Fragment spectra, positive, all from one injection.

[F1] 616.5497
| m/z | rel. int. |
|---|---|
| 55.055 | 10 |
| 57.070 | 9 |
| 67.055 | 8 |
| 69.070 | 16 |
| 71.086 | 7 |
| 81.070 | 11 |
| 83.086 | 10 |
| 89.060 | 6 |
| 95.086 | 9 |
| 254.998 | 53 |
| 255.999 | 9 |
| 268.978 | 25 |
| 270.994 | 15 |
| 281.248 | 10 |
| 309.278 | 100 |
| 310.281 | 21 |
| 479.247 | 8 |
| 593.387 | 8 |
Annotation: Low-mass fragments fit 95.086 C7H11+, 89.060 C4H9O2+, 83.086 C6H11+, 81.070 C6H9+, 71.086 C5H11+, 69.070 C5H9+, 67.055 C5H7+, 57.070 C4H9+, 55.055 C4H7+. No formula scored well. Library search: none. RT 276 s.

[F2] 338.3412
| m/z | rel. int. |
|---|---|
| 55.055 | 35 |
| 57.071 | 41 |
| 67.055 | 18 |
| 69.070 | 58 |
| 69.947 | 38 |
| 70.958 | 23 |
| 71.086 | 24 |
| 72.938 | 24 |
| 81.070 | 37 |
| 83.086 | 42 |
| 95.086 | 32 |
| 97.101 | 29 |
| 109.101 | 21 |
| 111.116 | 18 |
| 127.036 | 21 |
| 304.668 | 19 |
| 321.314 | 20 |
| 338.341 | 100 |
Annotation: A weak lead: FA 22:1 amide, C22H43NO, [M+H]+. RT 278 s.
Peak assignments: m/z 55.055 C4H7+; m/z 57.071 C4H9+; m/z 67.055 C5H7+; m/z 69.070 C5H9+; m/z 71.086 C5H11+; m/z 81.070 C6H9+; m/z 83.086 C6H11+; m/z 95.086 C7H11+; m/z 97.101 C7H13+; m/z 109.101 C8H13+; m/z 111.116 C8H15+; m/z 338.341 precursor

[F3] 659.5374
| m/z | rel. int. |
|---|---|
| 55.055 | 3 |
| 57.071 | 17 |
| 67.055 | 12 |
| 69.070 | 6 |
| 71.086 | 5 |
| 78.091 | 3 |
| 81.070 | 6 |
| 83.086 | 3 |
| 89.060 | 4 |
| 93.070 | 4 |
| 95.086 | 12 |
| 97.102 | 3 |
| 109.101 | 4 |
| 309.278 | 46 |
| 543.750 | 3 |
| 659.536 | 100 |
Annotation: Formula candidates: C38H76O6P+, score 0.73; C45H71O3+, score 0.14. If right, neutral C38H75O6P, [M+H]+. If C38H76O6P+: peaks explained: 309.278 C20H37O2+, 109.101 C8H13+, 97.102 C7H13+, 95.086 C7H11+, 93.070 C7H9+, 83.086 C6H11+, 81.070 C6H9+, 71.086 C5H11+, 69.070 C5H9+, 67.055 C5H7+, 57.071 C4H9+, 55.055 C4H7+. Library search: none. RT 280 s.

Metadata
Acquired on: Q Exactive Plus
Method: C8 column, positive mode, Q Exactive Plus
Run type: pooled QC
Project: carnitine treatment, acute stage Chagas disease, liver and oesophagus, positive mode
